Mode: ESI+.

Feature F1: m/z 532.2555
ion 120.081: 193 (C8H10N+)
ion 133.061: 251 (C4H9N2O3+)
ion 144.081: 1000 (C10H10N+)
ion 160.076: 193 (C10H10NO+)
ion 174.128: 243 (C12H16N+)
ion 182.060: 460 (C12H8NO+)
ion 184.112: 323 (C13H14N+)
ion 225.139: 382 (C15H17N2+)
ion 229.134: 942 (C14H17N2O+)
ion 253.134: 181 (C16H17N2O+)
ion 255.076: 177 (C14H11N2O3+)
ion 257.129: 312 (C15H17N2O2+)
ion 307.144: 191 (C19H19N2O2+)
ion 329.129: 162 (C21H17N2O2+)
ion 334.176: 191 (C17H24N3O4+ (loss of C12H10N2O))
ion 372.208: 350 (C24H26N3O+ (loss of C5H8N2O4))
ion 400.201: 324 (C25H26N3O2+ (loss of C4H8N2O3))
ion 532.254: 321 (C29H34N5O5+ (precursor))
Interpretation: Best ion formula, uncertain: C29H34N5O5+. Estimated probability 0.61. RT = 246 s

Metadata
Organism: Amycolatopsis
MS platform: Q-Exactive
Study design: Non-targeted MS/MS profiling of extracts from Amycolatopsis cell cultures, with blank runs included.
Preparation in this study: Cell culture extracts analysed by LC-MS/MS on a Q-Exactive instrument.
Method: Q-Exactive LC-MS/MS
Material: cell culture extract
Data set: Amycolatopsis Extracts
Repository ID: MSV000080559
